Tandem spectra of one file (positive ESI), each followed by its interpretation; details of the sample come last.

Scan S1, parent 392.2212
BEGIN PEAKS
70.0655; 100 C4H8N+
72.0811; 10 C4H10N+
74.0604; 6 C3H8NO+
84.0809; 8 C5H10N+
86.0966; 21 C5H12N+
120.0809; 7 C8H10N+
127.0866; 13 C6H11N2O+
128.1070; 4 C7H14NO+
129.1023; 11 C6H13N2O+
132.1019; 4 C6H14NO2+
136.0758; 39 C8H10NO+
143.1179; 5 C7H15N2O+
149.0235; 19 C8H5O3+
175.0901; 7 C7H15N2OS+
183.1494; 4 C10H19N2O+
229.1549; 92 C11H21N2O3+
230.1582; 5
233.1286; 17
261.1236; 13
392.2182; 12 C17H34N3O5S+ precursor
END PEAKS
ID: Best ion formula, uncertain: C17H34N3O5S+. A better scan would help confirm this. Retention time: 2.1 min.

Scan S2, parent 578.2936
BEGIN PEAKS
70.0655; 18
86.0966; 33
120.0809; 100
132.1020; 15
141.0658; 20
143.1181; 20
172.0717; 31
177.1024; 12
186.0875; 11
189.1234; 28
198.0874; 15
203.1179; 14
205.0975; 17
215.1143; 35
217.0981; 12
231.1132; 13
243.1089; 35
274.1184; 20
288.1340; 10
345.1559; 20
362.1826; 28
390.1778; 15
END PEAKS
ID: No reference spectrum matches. No formula scored well. Small ions: 141.0658 C6H9N2O2+, 120.0809 C8H10N+, 86.0966 C5H12N+, 70.0655 C4H8N+. Retention time: 2.2 min.

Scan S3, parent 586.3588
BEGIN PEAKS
70.0655; 31 C4H8N+
72.0811; 27 C4H10N+
84.0447; 11 C4H6NO+
84.0810; 12 C5H10N+
86.0966; 100 C5H12N+
101.0711; 20 C4H9N2O+
110.0714; 6 C5H8N3+
118.0863; 13 C5H12NO2+
120.0808; 6 C8H10N+
129.1024; 18 C6H13N2O+
136.0760; 9 C8H10NO+
143.1180; 12 C7H15N2O+
171.1131; 8 C8H15N2O2+
181.0494; 7 C9H9O4+
182.0926; 6 C8H12N3O2+
200.1031; 6 C8H14N3O3+
215.1393; 11 C10H19N2O3+
229.1550; 9 C11H21N2O3+
242.1500; 9 C11H20N3O3+
270.1808; 6 C13H24N3O3+
299.1712; 18
398.2401; 7 C18H32N5O5+
END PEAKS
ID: Best ion formula, uncertain: C26H48N7O8+. A better scan would help confirm this. Retention time: 2.2 min.

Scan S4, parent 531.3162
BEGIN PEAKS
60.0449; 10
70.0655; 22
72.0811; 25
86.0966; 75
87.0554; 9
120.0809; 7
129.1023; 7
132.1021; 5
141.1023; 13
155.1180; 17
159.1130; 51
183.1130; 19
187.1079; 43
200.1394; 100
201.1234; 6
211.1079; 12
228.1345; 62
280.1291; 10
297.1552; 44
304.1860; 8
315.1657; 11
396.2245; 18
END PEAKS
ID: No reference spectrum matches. No formula scored well. Small ions: 120.0809 C8H10N+, 87.0554 C3H7N2O+, 86.0966 C5H12N+, 72.0811 C4H10N+, 70.0655 C4H8N+, 60.0449 C2H6NO+. Retention time: 2.2 min.

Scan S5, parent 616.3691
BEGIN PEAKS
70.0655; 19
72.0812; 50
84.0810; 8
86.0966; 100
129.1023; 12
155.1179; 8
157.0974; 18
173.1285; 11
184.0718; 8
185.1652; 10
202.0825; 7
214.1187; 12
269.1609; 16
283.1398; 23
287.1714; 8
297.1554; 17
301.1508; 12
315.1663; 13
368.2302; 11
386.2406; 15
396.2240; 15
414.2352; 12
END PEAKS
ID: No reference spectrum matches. No formula scored well. Small ions: 86.0966 C5H12N+, 84.0810 C5H10N+, 72.0812 C4H10N+, 70.0655 C4H8N+. Retention time: 2.3 min.

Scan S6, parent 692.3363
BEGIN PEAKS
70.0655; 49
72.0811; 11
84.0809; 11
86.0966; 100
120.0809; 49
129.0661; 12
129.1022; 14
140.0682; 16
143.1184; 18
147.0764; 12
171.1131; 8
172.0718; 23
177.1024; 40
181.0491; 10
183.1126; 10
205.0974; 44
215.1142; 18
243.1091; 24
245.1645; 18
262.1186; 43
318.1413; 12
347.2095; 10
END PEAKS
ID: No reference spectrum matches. No formula scored well. Small ions: 147.0764 C5H11N2O3+, 143.1184 C7H15N2O+, 129.0661 C5H9N2O2+, 120.0809 C8H10N+, 86.0966 C5H12N+, 84.0809 C5H10N+, 72.0811 C4H10N+, 70.0655 C4H8N+. Retention time: 2.3 min.

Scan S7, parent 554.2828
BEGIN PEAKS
60.0449; 11 C2H6NO+
74.0603; 14 C3H8NO+
86.0966; 26 C5H12N+
87.0554; 8 C3H7N2O+
98.0601; 5 C5H8NO+
116.0707; 17 C5H10NO2+
120.0808; 19 C8H10N+
143.0816; 19 C6H11N2O2+
161.0923; 23 C6H13N2O3+
166.0865; 34 C9H12NO2+
171.0766; 15 C7H11N2O3+
173.1286; 100 C8H17N2O2+
189.0870; 41 C7H13N2O4+
201.1234; 37 C9H17N2O3+
249.1233; 6 C13H17N2O3+
267.1337; 22 C13H19N2O4+
270.1446; 12 C12H20N3O4+
288.1550; 6 C12H22N3O5+
318.1447; 21 C16H20N3O4+
336.1551; 8 C16H22N3O5+
354.1663; 7 C16H24N3O6+
371.1928; 11 C16H27N4O6+
END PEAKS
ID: Likely formula C25H39N5O9 ([M+H]+, ion C25H40N5O9+). Retention time: 2.3 min.
Chance of each structure for C25H39N5O9 [M+H]+: CC(C)CC(NC(=O)C(N)CO)C(=O)NC(CO)C(=O)NC(C(=O)NC(Cc1ccccc1)C(=O)O)C(C)O (in silico) 0.07; CCC(C)C(NC(=O)C(N)CO)C(=O)NC(CO)C(=O)NC(C(=O)NC(Cc1ccccc1)C(=O)O)C(C)O (in silico) 0.04; not listed 0.89

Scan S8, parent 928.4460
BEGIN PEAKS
56.0500; 37 C3H6N+
70.0654; 31 C4H8N+
72.0811; 84 C4H10N+
74.0604; 33 C3H8NO+
86.0966; 100 C5H12N+
145.0609; 29 C5H9N2O3+
150.0554; 32 C8H8NO2+
151.0626; 27
157.0972; 24 C7H13N2O2+
167.0816; 25 C8H11N2O2+
185.0927; 35 C8H13N2O3+
185.1652; 50 C10H21N2O+
198.0877; 21 C8H12N3O3+
202.0824; 23 C7H12N3O4+
213.1604; 29 C11H21N2O2+
214.0535; 42
224.1030; 20 C10H14N3O3+
249.0916; 46 C17H13O2+
249.1218; 50
285.1195; 23
313.1211; 48
414.1704; 22
END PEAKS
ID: Best ion formula, uncertain: C48H62N7O12+. This ion alone may not settle the call. Retention time: 2.3 min.

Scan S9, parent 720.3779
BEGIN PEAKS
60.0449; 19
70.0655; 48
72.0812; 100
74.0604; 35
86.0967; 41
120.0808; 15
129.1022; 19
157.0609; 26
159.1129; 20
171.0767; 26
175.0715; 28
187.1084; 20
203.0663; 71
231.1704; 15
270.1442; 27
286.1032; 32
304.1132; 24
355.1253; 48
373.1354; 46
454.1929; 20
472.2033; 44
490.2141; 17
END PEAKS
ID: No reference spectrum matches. No formula scored well. Small ions: 157.0609 C6H9N2O3+, 120.0808 C8H10N+, 86.0967 C5H12N+, 74.0604 C3H8NO+, 72.0812 C4H10N+, 70.0655 C4H8N+, 60.0449 C2H6NO+. Retention time: 2.4 min.

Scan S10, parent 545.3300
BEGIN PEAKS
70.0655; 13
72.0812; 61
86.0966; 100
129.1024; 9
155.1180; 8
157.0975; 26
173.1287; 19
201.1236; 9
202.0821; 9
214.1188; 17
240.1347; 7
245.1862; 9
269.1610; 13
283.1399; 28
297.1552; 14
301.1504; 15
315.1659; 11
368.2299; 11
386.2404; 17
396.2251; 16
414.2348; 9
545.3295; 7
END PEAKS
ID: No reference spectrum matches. No formula scored well. Small ions: 86.0966 C5H12N+, 72.0812 C4H10N+, 70.0655 C4H8N+. Retention time: 2.4 min.

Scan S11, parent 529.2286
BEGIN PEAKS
58.0657; 5 C3H8N+
70.0655; 17 C4H8N+
72.0812; 9 C4H10N+
74.0604; 39 C3H8NO+
84.0446; 5 C4H6NO+
86.0966; 20 C5H12N+
120.0809; 100 C8H10N+
129.1024; 5 C6H13N2O+
151.0393; 4 C8H7O3+
166.0865; 35 C9H12NO2+
173.1286; 4 C8H17N2O2+
181.0496; 13 C9H9O4+
189.0871; 6 C7H13N2O4+
217.0817; 8 C8H13N2O5+
217.0981; 14 C12H13N2O2+
221.1290; 5 C12H17N2O2+
235.1078; 16 C12H15N2O3+
249.1235; 17 C13H17N2O3+
263.1027; 30 C13H15N2O4+
267.1339; 33 C13H19N2O4+
318.1447; 4 C16H20N3O4+
364.1510; 16 C17H22N3O6+
END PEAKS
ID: Likely formula C26H32N4O8 ([M+H]+, ion C26H33N4O8+). A better scan would help confirm this. Retention time: 2.5 min.
Chance of each structure for C26H32N4O8 [M+H]+: NC(Cc1ccccc1)C(=O)NC(CCC(=O)O)C(=O)NC(CO)C(=O)NC(Cc1ccccc1)C(=O)O (in silico) 0.17; not listed 0.83

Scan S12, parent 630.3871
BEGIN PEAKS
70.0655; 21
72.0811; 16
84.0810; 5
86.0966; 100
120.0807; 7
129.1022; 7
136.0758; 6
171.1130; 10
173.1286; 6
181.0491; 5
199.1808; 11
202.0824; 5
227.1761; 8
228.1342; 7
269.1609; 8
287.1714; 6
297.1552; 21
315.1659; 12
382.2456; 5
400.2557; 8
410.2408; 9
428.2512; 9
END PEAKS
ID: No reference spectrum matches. No formula scored well. Small ions: 120.0807 C8H10N+, 86.0966 C5H12N+, 84.0810 C5H10N+, 72.0811 C4H10N+, 70.0655 C4H8N+. Retention time: 2.5 min.

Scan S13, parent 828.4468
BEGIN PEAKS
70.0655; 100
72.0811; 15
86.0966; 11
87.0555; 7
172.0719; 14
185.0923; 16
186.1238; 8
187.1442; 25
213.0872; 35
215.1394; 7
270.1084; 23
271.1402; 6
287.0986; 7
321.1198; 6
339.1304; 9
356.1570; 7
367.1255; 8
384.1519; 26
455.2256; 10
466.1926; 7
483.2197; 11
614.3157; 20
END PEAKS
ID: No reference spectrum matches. No formula scored well. Small ions: 87.0555 C3H7N2O+, 86.0966 C5H12N+, 72.0811 C4H10N+, 70.0655 C4H8N+. Retention time: 2.5 min.

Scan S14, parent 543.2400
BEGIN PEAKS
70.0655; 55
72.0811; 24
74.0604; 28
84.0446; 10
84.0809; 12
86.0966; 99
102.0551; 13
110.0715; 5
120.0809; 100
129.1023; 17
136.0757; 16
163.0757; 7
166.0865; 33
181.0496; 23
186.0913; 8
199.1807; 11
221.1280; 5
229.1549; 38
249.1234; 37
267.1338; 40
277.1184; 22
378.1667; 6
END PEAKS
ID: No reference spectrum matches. Formula candidates: C21H39N2O14+, score 0.54. If right, neutral C21H38N2O14, [M+H]+. Assuming C21H39N2O14+: main product ions: 277.1184 C14H17N2O4+, 267.1338 C13H19N2O4+, 249.1234 C13H17N2O3+, 229.1549 C11H21N2O3+, 221.1280 C12H17N2O2+, 199.1807 C11H23N2O+, 186.0913 C12H12NO+, 181.0496 C9H9O4+, 166.0865 C9H12NO2+, 163.0757 C10H11O2+, 136.0757 C8H10NO+, 129.1023 C6H13N2O+, 120.0809 C8H10N+, 102.0551 C4H8NO2+, 86.0966 C5H12N+, 84.0809 C5H10N+, 84.0446 C4H6NO+, 74.0604 C3H8NO+, 72.0811 C4H10N+, 70.0655 C4H8N+. Retention time: 2.5 min.

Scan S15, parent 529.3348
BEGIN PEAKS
70.0655; 6 C4H8N+
72.0811; 11 C4H10N+
86.0966; 41 C5H12N+
141.0659; 8 C6H9N2O2+
158.0925; 5 C6H12N3O2+
169.0610; 19 C7H9N2O3+
181.0497; 9 C9H9O4+
185.1650; 8 C10H21N2O+
186.0875; 100 C7H12N3O3+
213.1600; 6 C11H21N2O2+
231.1706; 5 C11H23N2O3+
254.1499; 7 C12H20N3O3+
271.1763; 9 C12H23N4O3+
299.1710; 37 C13H23N4O4+
398.2402; 6 C18H32N5O5+
END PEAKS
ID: Best ion formula, uncertain: C24H45N6O7+. Retention time: 2.5 min.

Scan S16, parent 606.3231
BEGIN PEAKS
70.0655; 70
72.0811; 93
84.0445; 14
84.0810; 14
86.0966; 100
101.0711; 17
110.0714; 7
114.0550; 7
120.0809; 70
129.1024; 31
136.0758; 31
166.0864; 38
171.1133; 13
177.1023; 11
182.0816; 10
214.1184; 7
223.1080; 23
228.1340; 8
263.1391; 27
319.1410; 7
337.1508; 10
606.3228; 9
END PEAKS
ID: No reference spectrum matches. No formula scored well. Small ions: 120.0809 C8H10N+, 114.0550 C5H8NO2+, 101.0711 C4H9N2O+, 86.0966 C5H12N+, 84.0810 C5H10N+, 84.0445 C4H6NO+, 72.0811 C4H10N+, 70.0655 C4H8N+. Retention time: 2.5 min.

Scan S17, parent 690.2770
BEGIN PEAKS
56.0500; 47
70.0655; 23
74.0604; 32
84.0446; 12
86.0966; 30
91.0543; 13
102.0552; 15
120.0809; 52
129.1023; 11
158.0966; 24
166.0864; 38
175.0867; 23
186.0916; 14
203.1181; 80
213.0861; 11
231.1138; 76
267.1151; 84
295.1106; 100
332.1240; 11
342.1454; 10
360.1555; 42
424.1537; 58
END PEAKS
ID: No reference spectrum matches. No formula scored well. Small ions: 158.0966 C11H12N+, 120.0809 C8H10N+, 102.0552 C4H8NO2+, 91.0543 C7H7+, 86.0966 C5H12N+, 84.0446 C4H6NO+, 74.0604 C3H8NO+, 70.0655 C4H8N+, 56.0500 C3H6N+. Retention time: 2.5 min.

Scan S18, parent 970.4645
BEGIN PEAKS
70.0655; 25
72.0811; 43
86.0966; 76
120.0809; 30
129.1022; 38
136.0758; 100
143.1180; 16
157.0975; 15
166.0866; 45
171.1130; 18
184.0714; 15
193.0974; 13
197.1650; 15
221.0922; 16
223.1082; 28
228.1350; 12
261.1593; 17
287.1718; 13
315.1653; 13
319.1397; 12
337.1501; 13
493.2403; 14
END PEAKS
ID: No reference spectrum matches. No formula scored well. Small ions: 120.0809 C8H10N+, 86.0966 C5H12N+, 72.0811 C4H10N+, 70.0655 C4H8N+. Retention time: 2.7 min.

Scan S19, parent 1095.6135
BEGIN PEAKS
70.0655; 46 C4H8N+
72.0811; 38 C4H10N+
86.0966; 49 C5H12N+
101.0710; 8 C4H9N2O+
129.1022; 15 C6H13N2O+
167.0813; 10 C8H11N2O2+
184.1081; 13 C8H14N3O2+
186.0876; 12 C7H12N3O3+
200.1397; 11 C9H18N3O2+
212.1031; 100 C9H14N3O3+
214.1190; 9 C9H16N3O3+
242.1498; 10 C11H20N3O3+
243.1085; 14
280.1648; 8
296.1710; 12
297.1555; 22
297.1913; 9
299.1713; 8
324.1672; 10
325.1503; 12
325.1872; 28
453.2437; 8
END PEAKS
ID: Best ion formula, uncertain: C48H83N14O15+. Retention time: 2.8 min.

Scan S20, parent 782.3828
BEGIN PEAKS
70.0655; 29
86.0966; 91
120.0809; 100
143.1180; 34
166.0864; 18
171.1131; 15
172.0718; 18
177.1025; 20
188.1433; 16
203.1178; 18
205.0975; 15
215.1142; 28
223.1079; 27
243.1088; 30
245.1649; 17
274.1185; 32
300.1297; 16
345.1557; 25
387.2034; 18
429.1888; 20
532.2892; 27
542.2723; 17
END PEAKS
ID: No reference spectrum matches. No formula scored well. Small ions: 120.0809 C8H10N+, 86.0966 C5H12N+, 70.0655 C4H8N+. Retention time: 2.8 min.

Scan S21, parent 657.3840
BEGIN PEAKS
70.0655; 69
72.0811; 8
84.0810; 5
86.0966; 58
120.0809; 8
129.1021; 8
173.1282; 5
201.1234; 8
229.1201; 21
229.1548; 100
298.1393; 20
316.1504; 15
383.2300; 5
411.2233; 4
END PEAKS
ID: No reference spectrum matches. No formula scored well. Small ions: 120.0809 C8H10N+, 86.0966 C5H12N+, 72.0811 C4H10N+, 70.0655 C4H8N+. Retention time: 2.8 min.

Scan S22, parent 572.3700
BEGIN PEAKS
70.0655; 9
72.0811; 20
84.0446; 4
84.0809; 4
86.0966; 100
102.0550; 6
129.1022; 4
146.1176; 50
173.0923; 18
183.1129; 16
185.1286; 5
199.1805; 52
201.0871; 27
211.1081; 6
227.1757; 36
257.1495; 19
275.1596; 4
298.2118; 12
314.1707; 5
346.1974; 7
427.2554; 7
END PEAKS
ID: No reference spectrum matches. Formula candidates: C32H50N3O6+, score 0.16. Small ions: 173.0923 C7H13N2O3+, 102.0550 C4H8NO2+, 86.0966 C5H12N+, 72.0811 C4H10N+, 70.0655 C4H8N+. Retention time: 2.9 min.

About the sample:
Organism or sample type: Homo sapiens
Acquired on: Q Exactive
Study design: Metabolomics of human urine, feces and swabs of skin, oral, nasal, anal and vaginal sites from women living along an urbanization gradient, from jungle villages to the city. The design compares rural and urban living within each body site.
Run details: extract: ethanol-water (9:1); clinical group: healthy; material: vagina; method: C18 positive ESI, Q Exactive
Dataset: Amerindians UrbanizationGradient
Accession: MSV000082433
